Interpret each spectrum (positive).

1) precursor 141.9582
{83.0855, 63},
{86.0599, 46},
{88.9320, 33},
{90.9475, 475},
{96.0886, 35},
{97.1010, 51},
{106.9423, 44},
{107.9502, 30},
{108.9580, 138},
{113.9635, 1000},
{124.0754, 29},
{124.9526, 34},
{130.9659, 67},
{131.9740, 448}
Reads as inorganic or metal-containing ion. RT = 160 s

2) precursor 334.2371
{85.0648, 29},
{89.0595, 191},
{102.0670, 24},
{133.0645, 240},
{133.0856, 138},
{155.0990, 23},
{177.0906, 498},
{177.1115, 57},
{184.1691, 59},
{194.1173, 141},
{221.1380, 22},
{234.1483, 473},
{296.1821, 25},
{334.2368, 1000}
C20H32NO3+; most likely C20H31NO3 as [M+H]+. No structure assigned. Class: Benzene and substituted derivatives. RT = 176 s.
Peak formulas, by exact mass: m/z 85.0648 C5H9O+; m/z 133.0645 C9H9O+; m/z 177.0906 C11H13O2+; m/z 184.1691 C11H22NO+; m/z 194.1173 C11H16NO2+; m/z 234.1483 C14H20NO2+; m/z 334.2368 C20H32NO3+ precursor

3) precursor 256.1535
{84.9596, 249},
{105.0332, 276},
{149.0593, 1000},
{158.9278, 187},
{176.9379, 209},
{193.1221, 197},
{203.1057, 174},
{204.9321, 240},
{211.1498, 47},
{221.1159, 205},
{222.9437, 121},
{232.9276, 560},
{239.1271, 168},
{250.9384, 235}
Ion formula probably C13H22NO4+. This scan alone may not settle the call. Much of the strong signal is not assigned to this ion. RT = 162 s

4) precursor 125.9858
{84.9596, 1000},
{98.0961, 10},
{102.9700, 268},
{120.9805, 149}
Reads as calcium adduct ion (CaC3H4NO2+). RT = 167 s

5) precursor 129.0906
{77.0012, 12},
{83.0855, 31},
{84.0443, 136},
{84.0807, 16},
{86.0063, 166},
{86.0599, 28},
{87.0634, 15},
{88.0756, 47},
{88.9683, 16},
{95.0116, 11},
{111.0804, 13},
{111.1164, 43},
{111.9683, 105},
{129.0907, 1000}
C7H13O2+; most likely C7H12O2 as [M+H]+. No structure assigned. RT = 167 s

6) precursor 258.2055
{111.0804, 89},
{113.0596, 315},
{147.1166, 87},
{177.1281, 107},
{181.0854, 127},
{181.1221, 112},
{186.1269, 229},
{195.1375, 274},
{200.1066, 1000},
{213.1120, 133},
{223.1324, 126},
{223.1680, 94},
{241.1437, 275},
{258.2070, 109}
The ion is C14H28NO3+. This scan alone may not settle the call. RT = 188 s

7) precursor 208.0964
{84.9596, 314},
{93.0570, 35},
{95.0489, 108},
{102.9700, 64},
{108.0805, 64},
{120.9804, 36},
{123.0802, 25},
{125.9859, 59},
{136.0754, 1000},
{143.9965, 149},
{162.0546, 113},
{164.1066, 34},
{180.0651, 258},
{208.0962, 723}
C11H14NO3+; most likely C11H13NO3 as [M+H]+. No structure assigned. RT = 191 s.
Chance of each structure for C11H13NO3 [M+H]+: ethyl 4-[formyl(methyl)amino]benzoate, CCOC(=O)c1ccc(N(C)C=O)cc1 (0.29); ethyl N-(4-formylphenyl)-N-methylcarbamate, CCOC(=O)N(C)c1ccc(C=O)cc1 (0.04); other (0.67)
Peak formulas, by exact mass: m/z 95.0489 C6H7O+; m/z 108.0805 C7H10N+; m/z 136.0754 C8H10NO+ (C3H4O2 lost); m/z 162.0546 C9H8NO2+ (C2H6O lost); m/z 180.0651 C9H10NO3+ (C2H4 lost); m/z 208.0962 C11H14NO3+ precursor

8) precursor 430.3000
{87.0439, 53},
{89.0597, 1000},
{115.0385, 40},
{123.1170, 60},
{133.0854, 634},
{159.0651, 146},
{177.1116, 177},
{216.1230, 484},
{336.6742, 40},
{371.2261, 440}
Ion formula probably C19H44NO9+. RT = 160 s.
Peak formulas, by exact mass: m/z 87.0439 C4H7O2+; m/z 89.0597 C4H9O2+; m/z 115.0385 C5H7O3+; m/z 123.1170 C9H15+; m/z 133.0854 C6H13O3+; m/z 159.0651 C7H11O4+; m/z 177.1116 C8H17O4+; m/z 216.1230 C10H18NO4+; m/z 371.2261 C16H35O9+ (C3H9N lost)

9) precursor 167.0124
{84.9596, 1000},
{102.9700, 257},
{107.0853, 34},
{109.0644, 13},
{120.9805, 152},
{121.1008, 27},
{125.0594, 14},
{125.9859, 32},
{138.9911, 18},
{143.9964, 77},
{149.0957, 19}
Reads as inorganic or metal-containing ion. RT = 161 s

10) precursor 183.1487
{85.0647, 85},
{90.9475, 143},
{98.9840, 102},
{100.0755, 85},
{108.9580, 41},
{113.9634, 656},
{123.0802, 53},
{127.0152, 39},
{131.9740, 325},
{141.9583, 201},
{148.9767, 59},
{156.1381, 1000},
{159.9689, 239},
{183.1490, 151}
The ion is C10H19N2O+. This scan alone may not settle the call. Much of the strong signal is not assigned to this ion. RT = 163 s

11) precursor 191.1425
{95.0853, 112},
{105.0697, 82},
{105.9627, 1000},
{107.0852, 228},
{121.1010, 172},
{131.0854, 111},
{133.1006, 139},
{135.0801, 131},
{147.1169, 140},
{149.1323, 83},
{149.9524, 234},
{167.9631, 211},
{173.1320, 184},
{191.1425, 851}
The ion is C13H19O+. RT = 188 s

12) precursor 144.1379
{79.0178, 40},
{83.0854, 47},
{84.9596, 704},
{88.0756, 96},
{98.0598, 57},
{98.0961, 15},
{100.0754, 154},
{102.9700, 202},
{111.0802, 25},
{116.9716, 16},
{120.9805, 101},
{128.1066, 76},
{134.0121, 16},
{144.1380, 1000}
Ion formula probably C8H18NO+. This scan alone may not settle the call. RT = 161 s

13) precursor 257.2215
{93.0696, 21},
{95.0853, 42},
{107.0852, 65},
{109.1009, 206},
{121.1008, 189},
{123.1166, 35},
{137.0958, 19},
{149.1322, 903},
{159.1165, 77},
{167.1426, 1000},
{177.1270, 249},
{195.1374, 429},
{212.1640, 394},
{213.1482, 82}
Ion formula probably C14H29N2O2+. This ion alone may not settle the call. RT = 179 s.
Peak formulas, by exact mass: m/z 95.0853 C7H11+; m/z 107.0852 C8H11+; m/z 109.1009 C8H13+; m/z 121.1008 C9H13+; m/z 149.1322 C11H17+; m/z 167.1426 C11H19O+ (C3H10N2O lost); m/z 212.1640 C12H22NO2+ (C2H7N lost)

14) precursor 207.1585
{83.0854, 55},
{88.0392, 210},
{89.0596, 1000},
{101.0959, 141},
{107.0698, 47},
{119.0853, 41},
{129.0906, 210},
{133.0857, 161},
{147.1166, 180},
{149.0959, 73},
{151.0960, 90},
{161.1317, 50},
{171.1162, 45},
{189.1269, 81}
[M+H]+ of C10H22O4; probably Triethylene glycol monobutyl ether, CCCCOCCOCCOCCO or a near isomer. Class: Organooxygen compounds. RT = 156 s.
Chance of each structure for C10H22O4 [M+H]+: Triethylene glycol monobutyl ether, CCCCOCCOCCOCCO (0.47); other (0.53)
Peak formulas, by exact mass: m/z 83.0854 C6H11+; m/z 89.0596 C4H9O2+; m/z 101.0959 C6H13O+; m/z 107.0698 C4H11O3+; m/z 119.0853 C9H11+ (CH12O4 lost); m/z 129.0906 C7H13O2+ (C3H10O2 lost); m/z 133.0857 C6H13O3+ (C4H10O lost); m/z 151.0960 C6H15O4+ (C4H8 lost)

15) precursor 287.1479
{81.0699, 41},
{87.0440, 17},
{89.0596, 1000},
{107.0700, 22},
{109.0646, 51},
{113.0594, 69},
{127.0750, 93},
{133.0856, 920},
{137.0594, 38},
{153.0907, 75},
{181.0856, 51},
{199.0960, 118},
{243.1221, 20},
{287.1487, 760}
Ion formula probably C14H23O6+. The call may need more than this one scan. RT = 194 s.
Peak formulas, by exact mass: m/z 81.0699 C6H9+; m/z 89.0596 C4H9O2+; m/z 109.0646 C7H9O+; m/z 113.0594 C6H9O2+; m/z 127.0750 C7H11O2+; m/z 133.0856 C6H13O3+; m/z 153.0907 C9H13O2+; m/z 181.0856 C10H13O3+; m/z 199.0960 C10H15O4+ (C4H8O2 lost); m/z 287.1487 C14H23O6+ precursor

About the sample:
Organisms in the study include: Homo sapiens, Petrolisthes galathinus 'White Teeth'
Mass spectrometer: Q Exactive
Preparation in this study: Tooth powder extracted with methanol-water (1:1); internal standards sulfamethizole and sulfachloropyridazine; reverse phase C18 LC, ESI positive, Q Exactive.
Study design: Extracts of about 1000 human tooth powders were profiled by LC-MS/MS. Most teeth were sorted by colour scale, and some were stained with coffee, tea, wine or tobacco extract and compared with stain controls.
Extract: methanol-water (1:1)
Method: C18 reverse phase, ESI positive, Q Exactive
Project: phase2 1000 teeth
